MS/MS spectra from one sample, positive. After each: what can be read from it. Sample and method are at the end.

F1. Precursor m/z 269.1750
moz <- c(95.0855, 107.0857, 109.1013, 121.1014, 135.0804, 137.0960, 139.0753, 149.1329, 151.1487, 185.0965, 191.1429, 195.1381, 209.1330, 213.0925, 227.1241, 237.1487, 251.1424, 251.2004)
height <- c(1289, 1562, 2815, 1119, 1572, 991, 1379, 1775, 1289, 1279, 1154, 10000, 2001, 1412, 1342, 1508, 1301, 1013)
assignment <- c("C7H11+", "C8H11+", "C8H13+", "C9H13+", "C9H11O+", "C9H13O+", "C8H11O2+", "C11H17+", "C11H19+", "C13H13O+ (C2H12O3 lost)", "C13H19O+ (C2H6O3 lost)", "C12H19O2+ (C3H6O2 lost)", NA, NA, NA, "C14H21O3+ (CH4O lost)", NA, NA)
Call: Ion C15H25O4+, likely [M+H]+ of C15H24O4; structure open. RT = 584 s

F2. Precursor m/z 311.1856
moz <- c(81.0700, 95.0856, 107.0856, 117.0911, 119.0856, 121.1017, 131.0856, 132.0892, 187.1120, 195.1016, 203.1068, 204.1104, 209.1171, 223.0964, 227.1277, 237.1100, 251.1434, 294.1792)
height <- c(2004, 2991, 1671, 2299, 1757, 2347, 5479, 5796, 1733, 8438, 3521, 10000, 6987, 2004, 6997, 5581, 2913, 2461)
assignment <- c("C6H9+", "C7H11+", "C8H11+", "C6H13O2+", "C9H11+", "C9H13+", "C10H11+", NA, NA, "C11H15O3+", NA, NA, "C12H17O3+", "C12H15O4+ (C5H12O lost)", "C12H19O4+ (C5H8O lost)", NA, NA, NA)
Call: Ion formula probably C17H27O5+. A better scan would help confirm this. RT = 585 s

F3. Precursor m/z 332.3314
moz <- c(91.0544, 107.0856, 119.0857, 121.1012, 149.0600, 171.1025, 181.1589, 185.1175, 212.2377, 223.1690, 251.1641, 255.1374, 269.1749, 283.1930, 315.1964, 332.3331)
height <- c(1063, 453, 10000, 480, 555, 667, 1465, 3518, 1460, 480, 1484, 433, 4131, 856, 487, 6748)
assignment <- c("C7H7+", "C8H11+", "C9H11+", "C9H13+", NA, NA, NA, NA, "C14H30N+", NA, NA, NA, NA, NA, NA, "precursor")
Call: [M]+ of C23H42N; a weak lead is dodecyl-[(4-ethylphenyl)methyl]-dimethylazanium, CCCCCCCCCCCC[N+](C)(C)Cc1ccc(CC)cc1 or something close to it. A better scan would help confirm this. RT = 603 s.
Chance of each structure for C23H42N [M]+: dodecyl-[(4-ethylphenyl)methyl]-dimethylazanium, CCCCCCCCCCCC[N+](C)(C)Cc1ccc(CC)cc1, p=0.67; not listed, p=0.33

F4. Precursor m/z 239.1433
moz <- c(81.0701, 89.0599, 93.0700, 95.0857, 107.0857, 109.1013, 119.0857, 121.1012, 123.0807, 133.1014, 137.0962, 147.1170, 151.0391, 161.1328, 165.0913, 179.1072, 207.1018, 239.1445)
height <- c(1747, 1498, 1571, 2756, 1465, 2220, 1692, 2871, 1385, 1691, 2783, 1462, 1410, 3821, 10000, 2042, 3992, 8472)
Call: Ion formula probably C17H19O+. RT = 586 s

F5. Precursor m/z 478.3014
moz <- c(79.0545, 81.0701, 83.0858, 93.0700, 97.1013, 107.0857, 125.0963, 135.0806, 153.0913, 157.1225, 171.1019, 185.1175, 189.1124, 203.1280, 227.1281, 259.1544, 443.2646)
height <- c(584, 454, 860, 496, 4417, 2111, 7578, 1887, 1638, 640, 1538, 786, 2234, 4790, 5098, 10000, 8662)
assignment <- c("C6H7+", "C6H9+", "C6H11+", "C7H9+", "C7H13+", "C8H11+", "C8H13O+", "C9H11O+", "C9H13O2+", "C9H17O2+", "C9H15O3+", "C10H17O3+", "C9H17O4+", "C10H19O4+", "C12H19O4+", "C13H23O5+", "C23H39O8+ (H2O + NH3 lost)")
Call: Ion formula probably C23H44NO9+. RT = 596 s

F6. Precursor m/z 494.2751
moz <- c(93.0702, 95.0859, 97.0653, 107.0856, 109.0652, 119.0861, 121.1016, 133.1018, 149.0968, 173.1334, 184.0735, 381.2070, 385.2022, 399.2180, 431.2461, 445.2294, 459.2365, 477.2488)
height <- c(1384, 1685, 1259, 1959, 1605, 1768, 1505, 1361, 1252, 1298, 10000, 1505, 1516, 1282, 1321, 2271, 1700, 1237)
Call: Losses from the precursor: NH3 to 477.2488. Tentative formulas, best first: C26H40NO8+ (81% of fragment height). If C26H40NO8+: main product ions: 477.2488 C26H37O8+, 399.2180 C24H31O5+, 385.2022 C23H29O5+, 381.2070 C24H29O4+, 173.1334 C13H17+, 149.0968 C10H13O+, 133.1018 C10H13+, 121.1016 C9H13+, 119.0861 C9H11+, 109.0652 C7H9O+, 107.0856 C8H11+, 97.0653 C6H9O+, 95.0859 C7H11+, 93.0702 C7H9+. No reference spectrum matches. RT = 576 s

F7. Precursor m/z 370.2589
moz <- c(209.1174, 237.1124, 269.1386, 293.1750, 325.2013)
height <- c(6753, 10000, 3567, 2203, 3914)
assignment <- c("C12H17O3+", NA, "C14H21O5+", "C17H25O4+ (C3H11NO lost)", "C18H29O5+ (C2H7N lost)")
Call: Ion formula probably C20H36NO5+. RT = 600 s

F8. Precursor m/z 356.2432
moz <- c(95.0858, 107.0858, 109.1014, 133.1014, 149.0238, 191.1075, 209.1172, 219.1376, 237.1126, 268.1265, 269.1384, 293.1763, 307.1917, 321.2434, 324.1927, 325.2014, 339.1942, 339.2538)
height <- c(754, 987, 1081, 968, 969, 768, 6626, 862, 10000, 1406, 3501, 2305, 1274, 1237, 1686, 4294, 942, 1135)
assignment <- c("C7H11+", "C8H11+", "C8H13+", "C10H13+", "C8H5O3+", "C12H15O2+", "C12H17O3+", NA, NA, NA, "C14H21O5+ (C5H13N lost)", NA, "C18H27O4+ (CH7NO lost)", NA, "C18H28O5+•", "C18H29O5+ (CH5N lost)", NA, NA)
Call: Ion C19H34NO5+, likely [M+NH4]+ of C19H30O5; structure open. A better scan would help confirm this. RT = 602 s

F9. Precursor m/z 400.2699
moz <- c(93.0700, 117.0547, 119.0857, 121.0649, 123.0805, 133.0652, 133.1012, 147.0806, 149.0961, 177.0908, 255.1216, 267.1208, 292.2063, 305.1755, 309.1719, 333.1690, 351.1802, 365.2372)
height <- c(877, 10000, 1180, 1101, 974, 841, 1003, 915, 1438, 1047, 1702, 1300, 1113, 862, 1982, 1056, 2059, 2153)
assignment <- c("C7H9+", "C5H9O3+", "C9H11+", "C8H9O+", "C8H11O+", "C9H9O+", "C10H13+", "C10H11O+", "C10H13O+", "C11H13O2+", NA, NA, NA, "C18H25O4+ (C3H13NO2 lost)", NA, NA, NA, NA)
Call: Ion C21H38NO6+, likely [M+NH4]+ of C21H34O6; structure open. RT = 579 s

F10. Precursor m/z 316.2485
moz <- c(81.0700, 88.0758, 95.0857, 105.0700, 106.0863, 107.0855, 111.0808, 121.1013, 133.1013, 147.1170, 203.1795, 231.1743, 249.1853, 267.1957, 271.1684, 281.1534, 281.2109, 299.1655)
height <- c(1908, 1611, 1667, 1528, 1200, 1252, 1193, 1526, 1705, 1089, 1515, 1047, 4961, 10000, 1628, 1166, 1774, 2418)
assignment <- c("C6H9+", NA, "C7H11+", "C8H9+", NA, "C8H11+", "C7H11O+", "C9H13+", "C10H13+", "C11H15+", "C15H23+", "C16H23O+ (CH11NO3 lost)", "C16H25O2+ (CH9NO2 lost)", "C16H27O3+ (CH7NO lost)", NA, NA, "C17H29O3+ (H2O + NH3 lost)", NA)
Call: A weak lead: FA 16:2;O2 methyl ester, C17H30O4, [M+NH4]+. RT = 591 s

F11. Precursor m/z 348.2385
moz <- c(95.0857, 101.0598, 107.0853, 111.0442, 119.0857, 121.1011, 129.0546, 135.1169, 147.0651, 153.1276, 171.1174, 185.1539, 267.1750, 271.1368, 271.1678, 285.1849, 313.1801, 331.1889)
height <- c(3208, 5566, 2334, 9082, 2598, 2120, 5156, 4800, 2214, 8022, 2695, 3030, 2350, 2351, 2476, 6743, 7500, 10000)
assignment <- c("C7H11+", "C5H9O2+", "C8H11+", "C6H7O2+", "C9H11+", "C9H13+", "C6H9O3+", "C10H15+", "C6H11O4+", "C10H17O+", "C13H15+", "C11H21O2+", NA, NA, NA, NA, NA, NA)
Call: Ion C17H34NO6+, likely [M+NH4]+ of C17H30O6; structure open. RT = 582 s

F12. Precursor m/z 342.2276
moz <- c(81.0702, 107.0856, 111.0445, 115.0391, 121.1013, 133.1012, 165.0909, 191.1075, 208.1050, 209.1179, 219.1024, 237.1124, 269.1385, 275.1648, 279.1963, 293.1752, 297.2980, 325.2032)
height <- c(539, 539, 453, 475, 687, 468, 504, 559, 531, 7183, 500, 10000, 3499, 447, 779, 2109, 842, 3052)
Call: Ion C18H32NO5+, likely [M+NH4]+ of C18H28O5; structure open. RT = 602 s

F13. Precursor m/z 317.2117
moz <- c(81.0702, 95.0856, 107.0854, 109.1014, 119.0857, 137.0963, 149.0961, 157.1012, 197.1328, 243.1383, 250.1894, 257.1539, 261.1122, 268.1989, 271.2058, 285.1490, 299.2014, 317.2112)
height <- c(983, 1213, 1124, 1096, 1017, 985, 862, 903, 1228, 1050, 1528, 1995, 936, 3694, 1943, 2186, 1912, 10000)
assignment <- c("C6H9+", "C7H11+", "C8H11+", "C8H13+", "C9H11+", "C9H13O+", "C10H13O+", "C12H13+", "C15H17+", "C16H19O2+ (C4H10O lost)", NA, "C17H21O2+ (C3H8O lost)", NA, NA, "C19H27O+ (CH2O2 lost)", NA, "C20H27O2+ (H2O lost)", "precursor")
Call: Ion formula C20H29O3+; adduct and structure open. RT = 606 s

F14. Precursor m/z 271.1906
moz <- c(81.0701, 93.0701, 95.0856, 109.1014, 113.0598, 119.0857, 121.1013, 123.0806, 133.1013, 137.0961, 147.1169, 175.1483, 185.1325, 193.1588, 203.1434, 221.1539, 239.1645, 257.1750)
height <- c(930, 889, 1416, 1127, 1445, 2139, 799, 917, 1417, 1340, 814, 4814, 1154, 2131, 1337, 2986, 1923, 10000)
assignment <- c("C6H9+", "C7H9+", "C7H11+", "C8H13+", "C6H9O2+", "C9H11+", "C9H13+", "C8H11O+", "C10H13+", "C9H13O+", "C11H15+", "C13H19+ (C2H8O4 lost)", "C14H17+ (CH10O4 lost)", "C13H21O+ (C2H6O3 lost)", "C14H19O+ (CH8O3 lost)", "C14H21O2+ (CH6O2 lost)", "C14H23O3+ (CH4O lost)", "C14H25O4+ (CH2 lost)")
Call: A weak lead: FA 14:2;O2 methyl ester, C15H26O4, [M+H]+. RT = 591 s

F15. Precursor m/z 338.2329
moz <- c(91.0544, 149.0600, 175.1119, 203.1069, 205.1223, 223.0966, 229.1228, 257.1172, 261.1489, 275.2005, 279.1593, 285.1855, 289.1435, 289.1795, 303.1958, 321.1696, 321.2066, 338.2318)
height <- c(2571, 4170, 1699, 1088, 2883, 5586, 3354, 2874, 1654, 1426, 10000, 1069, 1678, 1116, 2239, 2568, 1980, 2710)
assignment <- c("C7H7+", "C9H9O2+", "C12H15O+", NA, "C13H17O2+", "C12H15O4+", NA, NA, "C16H21O3+ (C3H11NO lost)", "C18H27O2+ (CH5NO2 lost)", "C16H23O4+ (C3H9N lost)", "C19H25O2+ (2 H2O + NH3 lost)", NA, "C18H25O3+ (CH7NO lost)", "C19H27O3+ (H2O + NH3 lost)", NA, "C19H29O4+ (NH3 lost)", "precursor")
Call: Ion C19H32NO4+, likely [M+NH4]+ of C19H28O4; structure open. RT = 582 s

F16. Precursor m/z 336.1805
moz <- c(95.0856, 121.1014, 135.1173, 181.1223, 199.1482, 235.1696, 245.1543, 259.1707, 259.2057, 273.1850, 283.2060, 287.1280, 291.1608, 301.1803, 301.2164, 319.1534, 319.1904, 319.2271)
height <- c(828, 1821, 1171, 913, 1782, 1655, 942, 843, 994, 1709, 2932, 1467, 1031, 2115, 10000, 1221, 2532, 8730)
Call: Ion C18H26NO5+, likely [M+NH4]+ of C18H22O5; structure open. Some main peaks are unassigned, so the spectrum may be mixed. RT = 576 s

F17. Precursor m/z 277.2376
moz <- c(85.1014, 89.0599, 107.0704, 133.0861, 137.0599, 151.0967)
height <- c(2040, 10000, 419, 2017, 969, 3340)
assignment <- c("C6H13+", NA, "C4H11O3+", NA, NA, "C6H15O4+")
Call: [M+H]+ of C15H32O4, probably 2-[2-(2-nonoxyethoxy)ethoxy]ethanol, CCCCCCCCCOCCOCCOCCO. Class: Organooxygen compounds. RT = 594 s.
Chance of each structure for C15H32O4 [M+H]+: 2-[2-(2-nonoxyethoxy)ethoxy]ethanol, CCCCCCCCCOCCOCCOCCO, p=0.71; 2-[2-[2-(2-methyloctoxy)ethoxy]ethoxy]ethanol, CCCCCCC(C)COCCOCCOCCO, p=0.03; not listed, p=0.26

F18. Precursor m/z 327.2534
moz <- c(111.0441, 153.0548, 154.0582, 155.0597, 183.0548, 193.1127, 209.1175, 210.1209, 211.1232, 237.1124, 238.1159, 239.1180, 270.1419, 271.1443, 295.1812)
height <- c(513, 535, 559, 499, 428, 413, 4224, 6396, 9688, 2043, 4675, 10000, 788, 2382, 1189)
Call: Ion formula C19H35O4+; adduct and structure open. A better scan would help confirm this. Some main peaks are unassigned, so the spectrum may be mixed. RT = 599 s

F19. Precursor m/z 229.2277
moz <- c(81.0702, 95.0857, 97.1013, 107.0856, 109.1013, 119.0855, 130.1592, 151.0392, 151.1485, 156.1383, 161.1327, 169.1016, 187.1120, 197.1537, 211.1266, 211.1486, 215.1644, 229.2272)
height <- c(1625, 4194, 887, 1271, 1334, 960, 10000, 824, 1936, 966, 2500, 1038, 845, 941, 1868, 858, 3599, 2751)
assignment <- c("C6H9+", "C7H11+", "C7H13+", "C8H11+", "C8H13+", "C9H11+", "C8H20N+ (C5H9NO lost)", NA, "C11H19+ (C2H10N2O lost)", "C9H18NO+ (C4H11N lost)", NA, NA, NA, NA, NA, NA, NA, "precursor")
Call: Ion C13H29N2O+, likely [M+H]+ of C13H28N2O; structure open. A better scan would help confirm this. RT = 592 s.
Chance of each structure for C13H28N2O [M+H]+: 1,1,3-tributylurea, CCCCNC(=O)N(CCCC)CCCC, p=0.20; not listed, p=0.80

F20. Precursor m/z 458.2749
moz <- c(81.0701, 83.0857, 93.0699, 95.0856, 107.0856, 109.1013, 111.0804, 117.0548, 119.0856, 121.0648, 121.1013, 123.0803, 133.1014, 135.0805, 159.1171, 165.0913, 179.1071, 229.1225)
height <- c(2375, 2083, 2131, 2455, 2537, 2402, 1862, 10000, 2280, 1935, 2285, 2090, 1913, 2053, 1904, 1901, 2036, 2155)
assignment <- c("C6H9+", "C6H11+", "C7H9+", "C7H11+", "C8H11+", "C8H13+", "C7H11O+", "C5H9O3+", "C9H11+", "C8H9O+", "C9H13+", "C8H11O+", "C10H13+", "C9H11O+", "C12H15+", "C10H13O2+", "C11H15O2+", "C15H17O2+")
Call: Ion formula probably C23H40NO8+. RT = 590 s

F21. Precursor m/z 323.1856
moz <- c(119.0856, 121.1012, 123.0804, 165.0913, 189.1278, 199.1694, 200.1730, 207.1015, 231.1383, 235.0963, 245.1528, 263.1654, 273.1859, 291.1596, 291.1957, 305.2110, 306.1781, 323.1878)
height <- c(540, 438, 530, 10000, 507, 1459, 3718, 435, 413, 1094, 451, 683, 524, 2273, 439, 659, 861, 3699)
assignment <- c("C9H11+", "C9H13+", "C8H11O+", "C10H13O2+", "C13H17O+", "C12H23O2+", NA, "C12H15O3+", "C15H19O2+ (C3H8O3 lost)", "C13H15O4+ (C5H12O lost)", NA, "C16H23O3+ (C2H4O2 lost)", NA, "C17H23O4+ (CH4O lost)", NA, NA, NA, "precursor")
Call: Ion formula probably C18H27O5+. RT = 595 s

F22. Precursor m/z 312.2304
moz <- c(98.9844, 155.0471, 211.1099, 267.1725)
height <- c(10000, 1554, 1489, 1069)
assignment <- c("H4O4P+", "C4H12O4P+", "C8H20O4P+", "C12H28O4P+ (C2H7N lost)")
Call: Ion C14H35NO4P+, likely [M+NH4]+ of C14H31O4P; structure open. RT = 608 s.
Chance of each structure for C14H31O4P [M+NH4]+: dibutyl hexyl phosphate, CCCCCCOP(=O)(OCCCC)OCCCC, p=0.11; butyl ethyl octyl phosphate, CCCCCCCCOP(=O)(OCC)OCCCC, p=0.04; not listed, p=0.85

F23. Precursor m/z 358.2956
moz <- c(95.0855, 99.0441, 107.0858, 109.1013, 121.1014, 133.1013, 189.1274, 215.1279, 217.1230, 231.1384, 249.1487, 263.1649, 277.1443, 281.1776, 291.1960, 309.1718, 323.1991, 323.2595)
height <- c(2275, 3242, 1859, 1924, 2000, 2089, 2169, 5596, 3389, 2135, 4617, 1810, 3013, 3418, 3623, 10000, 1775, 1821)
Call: Ion formula probably C20H40NO4+. A better scan would help confirm this. RT = 597 s

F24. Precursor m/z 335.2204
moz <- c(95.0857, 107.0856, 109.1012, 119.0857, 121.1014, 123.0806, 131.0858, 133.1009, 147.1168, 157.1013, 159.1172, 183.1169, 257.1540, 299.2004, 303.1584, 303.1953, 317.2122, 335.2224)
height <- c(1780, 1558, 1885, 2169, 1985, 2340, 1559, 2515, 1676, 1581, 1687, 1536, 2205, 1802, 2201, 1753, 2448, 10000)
assignment <- c("C7H11+", "C8H11+", "C8H13+", "C9H11+", "C9H13+", "C8H11O+", "C10H11+", "C10H13+", "C11H15+", "C12H13+", "C12H15+", "C14H15+", "C17H21O2+ (C3H10O2 lost)", "C20H27O2+ (2 H2O lost)", NA, "C19H27O3+ (CH4O lost)", "C20H29O3+ (H2O lost)", "precursor")
Call: Ion formula C20H31O4+; adduct and structure open. A better scan would help confirm this. RT = 598 s

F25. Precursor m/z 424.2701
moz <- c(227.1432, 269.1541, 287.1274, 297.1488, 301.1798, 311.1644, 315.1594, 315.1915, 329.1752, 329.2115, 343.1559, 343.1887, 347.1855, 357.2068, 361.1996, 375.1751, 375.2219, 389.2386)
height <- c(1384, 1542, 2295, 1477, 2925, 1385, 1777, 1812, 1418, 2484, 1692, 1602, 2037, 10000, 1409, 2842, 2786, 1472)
assignment <- c("C16H19O+", NA, NA, NA, NA, "C20H23O3+", NA, NA, "C20H25O4+ (C3H13NO2 lost)", "C21H29O3+ (C2H9NO3 lost)", NA, NA, "C20H27O5+ (C3H11NO lost)", "C22H29O4+ (CH9NO2 lost)", NA, NA, NA, NA)
Call: Ion C23H38NO6+, likely [M+NH4]+ of C23H34O6; structure open. RT = 589 s

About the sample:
Source given for the study: Ocean Environmental Samples
MS platform: Q Exactive
Method: Q Exactive LC-MS
Study: 220420 PlumesBlooms EnvMetabOrbi
